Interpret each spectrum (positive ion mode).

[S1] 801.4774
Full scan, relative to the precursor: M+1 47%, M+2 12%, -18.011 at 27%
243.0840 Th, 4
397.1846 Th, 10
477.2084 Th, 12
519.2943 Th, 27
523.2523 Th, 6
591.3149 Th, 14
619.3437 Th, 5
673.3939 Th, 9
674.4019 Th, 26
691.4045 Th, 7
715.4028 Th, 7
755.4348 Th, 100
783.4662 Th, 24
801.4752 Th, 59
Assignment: Mass differences fit H2O to 783.4662, C2H6O to 755.4348. No formula scored well. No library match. Eluted at 181 s. Collision energy 30.

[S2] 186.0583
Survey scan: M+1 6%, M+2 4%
93.0573 Th, 1 "C6H7N+•"
106.0653 Th, 6 "C7H8N+"
168.0479 Th, 2 "C8H10NOS+"
186.0583 Th, 100 "precursor"
Assignment: Tentative composition C8H12NO2S+. The call may need more than this one scan. (p = 0.78). Eluted at 182 s. Collision energy 30.

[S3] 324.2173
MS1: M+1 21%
123.1544 Th, 4
149.0236 Th, 100 "C8H5O3+"
205.0850 Th, 4
209.0466 Th, 4
304.2227 Th, 15
Assignment: Likely formula C18H26O4 ([M+NH4]+, ion C18H30NO4+). (p = 0.96). Eluted at 184 s. Collision energy 30.
Chance of each structure for C18H26O4 [M+NH4]+: 1-O-butyl 2-O-hexyl benzene-1,2-dicarboxylate, CCCCCCOC(=O)c1ccccc1C(=O)OCCCC: 0.13 | other: 0.87

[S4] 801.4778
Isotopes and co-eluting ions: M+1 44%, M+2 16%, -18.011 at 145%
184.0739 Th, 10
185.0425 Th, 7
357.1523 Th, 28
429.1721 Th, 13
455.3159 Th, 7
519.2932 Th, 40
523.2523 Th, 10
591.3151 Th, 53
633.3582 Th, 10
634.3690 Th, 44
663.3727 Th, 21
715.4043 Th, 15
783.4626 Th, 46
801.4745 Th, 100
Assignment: No formula scored well. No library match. Eluted at 184 s. Collision energy 30.

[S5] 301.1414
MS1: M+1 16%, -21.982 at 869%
83.0854 Th, 3 "C6H11+"
97.1015 Th, 1 "C7H13+"
106.0653 Th, 1
214.7829 Th, 2
301.1426 Th, 100 "precursor"
Assignment: [M+Na]+ of C16H22O4; a weak lead is Dibutyl phthalate, CCCCOC(=O)c1ccccc1C(=O)OCCCC or something close to it. Class: Benzene and substituted derivatives. Another ion of the same compound would help confirm this. (p = 0.59). Eluted at 181 s. Collision energy 30.

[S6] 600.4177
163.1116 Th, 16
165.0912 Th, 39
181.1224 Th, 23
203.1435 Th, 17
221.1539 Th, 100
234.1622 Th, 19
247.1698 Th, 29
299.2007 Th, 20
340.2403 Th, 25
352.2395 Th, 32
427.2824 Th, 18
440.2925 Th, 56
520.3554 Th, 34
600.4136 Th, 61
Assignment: Small ions: 165.0912 C10H13O2+, 163.1116 C11H15O+. No formula scored well. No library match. Eluted at 184 s. Collision energy 30.

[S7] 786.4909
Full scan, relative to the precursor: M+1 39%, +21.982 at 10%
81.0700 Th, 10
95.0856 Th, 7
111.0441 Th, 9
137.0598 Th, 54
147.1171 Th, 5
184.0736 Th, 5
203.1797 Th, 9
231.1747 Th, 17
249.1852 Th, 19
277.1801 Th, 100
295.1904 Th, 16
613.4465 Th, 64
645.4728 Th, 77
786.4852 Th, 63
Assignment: Mass differences fit C2H8NO4P to 645.4728. Small ions: 147.1171 C11H15+, 137.0598 C8H9O2+, 111.0441 C6H7O2+, 95.0856 C7H11+, 81.0700 C6H9+. No formula scored well. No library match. Eluted at 180 s. Collision energy 30.

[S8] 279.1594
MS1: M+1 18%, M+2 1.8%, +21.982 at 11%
149.0235 Th, 100 "C8H5O3+"
Assignment: [M+H]+ of C16H22O4; a weak lead is Dibutyl phthalate, CCCCOC(=O)c1ccccc1C(=O)OCCCC or something close to it. Class: Benzene and substituted derivatives. (p = 0.63). Eluted at 182 s. Collision energy 30.
Chance of each structure for C16H22O4 [M+H]+: Dibutyl phthalate, CCCCOC(=O)c1ccccc1C(=O)OCCCC: 0.48 | Diisobutyl phthalate, CC(C)COC(=O)c1ccccc1C(=O)OCC(C)C: 0.07 | Octyl hydrogen phthalate, CCCCCCCCOC(=O)c1ccccc1C(=O)O: 0.05 | MEHP, CCCCC(CC)COC(=O)c1ccccc1C(=O)O: 0.04 | other: 0.36

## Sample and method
Organism: Arabidopsis thaliana
Instrument: Thermo Q Exactive HF hybrid Orbitrap
Method: lipidomics, CSH C18, positive mode
Material: plant tissue
Dataset: Arabidopsis Nit1 knockout metabolomics
Accession: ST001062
